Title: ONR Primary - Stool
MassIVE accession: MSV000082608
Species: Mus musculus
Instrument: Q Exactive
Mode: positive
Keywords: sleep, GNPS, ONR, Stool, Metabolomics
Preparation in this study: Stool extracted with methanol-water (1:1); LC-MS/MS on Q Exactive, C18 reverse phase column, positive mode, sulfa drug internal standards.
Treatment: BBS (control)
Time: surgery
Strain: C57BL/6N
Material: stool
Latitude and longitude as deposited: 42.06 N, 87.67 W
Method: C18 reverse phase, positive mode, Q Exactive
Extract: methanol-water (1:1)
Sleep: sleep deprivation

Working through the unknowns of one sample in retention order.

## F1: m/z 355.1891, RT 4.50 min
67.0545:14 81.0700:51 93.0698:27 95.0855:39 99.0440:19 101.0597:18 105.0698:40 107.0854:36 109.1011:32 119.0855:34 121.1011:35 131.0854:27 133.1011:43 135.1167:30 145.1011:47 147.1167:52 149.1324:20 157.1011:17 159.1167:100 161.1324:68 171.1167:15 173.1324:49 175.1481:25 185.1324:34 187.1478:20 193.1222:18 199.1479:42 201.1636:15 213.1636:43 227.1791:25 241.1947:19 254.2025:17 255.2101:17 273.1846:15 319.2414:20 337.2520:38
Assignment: Likely formula C20H28O4 ([M+Na]+, ion C20H28NaO4+). Estimated probability 0.78.
Peak formulas, by exact mass: 67.0545 C5H7+; 81.0700 C6H9+; 93.0698 C7H9+; 95.0855 C7H11+; 99.0440 C5H7O2+; 101.0597 C5H9O2+; 105.0698 C8H9+; 107.0854 C8H11+; 109.1011 C8H13+; 119.0855 C9H11+; 121.1011 C9H13+; 131.0854 C10H11+; 133.1011 C10H13+; 135.1167 C10H15+; 145.1011 C11H13+; 147.1167 C11H15+; 149.1324 C11H17+; 157.1011 C12H13+ (C8H15NaO4 lost); 159.1167 C12H15+ (C8H13NaO4 lost); 161.1324 C12H17+ (C8H11NaO4 lost); 171.1167 C13H15+ (C7H13NaO4 lost); 173.1324 C13H17+ (C7H11NaO4 lost); 175.1481 C13H19+ (C7H9NaO4 lost); 185.1324 C14H17+ (C6H11NaO4 lost); 187.1478 C14H19+ (C6H9NaO4 lost); 193.1222 C12H17O2+ (C8H11NaO2 lost); 199.1479 C15H19+ (C5H9NaO4 lost); 201.1636 C15H21+ (C5H7NaO4 lost); 213.1636 C16H21+ (C4H7NaO4 lost); 227.1791 C17H23+ (C3H5NaO4 lost); 241.1947 C18H25+ (C2H3NaO4 lost); 254.2025 C19H26+•; 273.1846 C18H25O2+ (C2H3NaO2 lost)

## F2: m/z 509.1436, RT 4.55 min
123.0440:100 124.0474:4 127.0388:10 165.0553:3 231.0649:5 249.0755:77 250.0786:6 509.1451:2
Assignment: Best ion formula, uncertain: C27H25O10+. Estimated probability 0.86.
Peak formulas, by exact mass: 123.0440 C7H7O2+; 127.0388 C6H7O3+; 231.0649 C13H11O4+; 249.0755 C13H13O5+; 509.1451 C27H25O10+ precursor
Candidates for C27H24O10 [M+H]+, with the chance of each: O=c1oc(CCc2ccc(O)c(O)c2)cc(O)c1Cc1c(O)cc(CCc2ccc(O)c(O)c2)oc1=O (in silico): 18%; none of these: 82%

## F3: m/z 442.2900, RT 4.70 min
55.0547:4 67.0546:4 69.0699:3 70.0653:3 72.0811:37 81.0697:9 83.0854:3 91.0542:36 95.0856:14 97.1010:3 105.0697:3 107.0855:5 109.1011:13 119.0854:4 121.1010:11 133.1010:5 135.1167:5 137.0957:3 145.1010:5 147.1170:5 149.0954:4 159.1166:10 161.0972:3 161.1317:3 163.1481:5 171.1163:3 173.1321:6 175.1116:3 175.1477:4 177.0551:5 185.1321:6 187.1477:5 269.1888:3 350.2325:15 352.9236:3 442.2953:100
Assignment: Small ions: 173.1321 C13H17+, 171.1163 C13H15+, 163.1481 C12H19+, 161.1317 C12H17+, 159.1166 C12H15+, 147.1170 C11H15+, 145.1010 C11H13+, 135.1167 C10H15+, 133.1010 C10H13+, 121.1010 C9H13+, 119.0854 C9H11+, 109.1011 C8H13+, 107.0855 C8H11+, 105.0697 C8H9+, 97.1010 C7H13+, 95.0856 C7H11+, 91.0542 C7H7+, 83.0854 C6H11+, 81.0697 C6H9+, 72.0811 C4H10N+, 70.0653 C4H8N+, 69.0699 C5H9+, 67.0546 C5H7+, 55.0547 C4H7+. Often a marker: 91.0542 (benzyl or tropylium); isomers are possible. Formula candidates: C22H40N3O6+ 0.32.
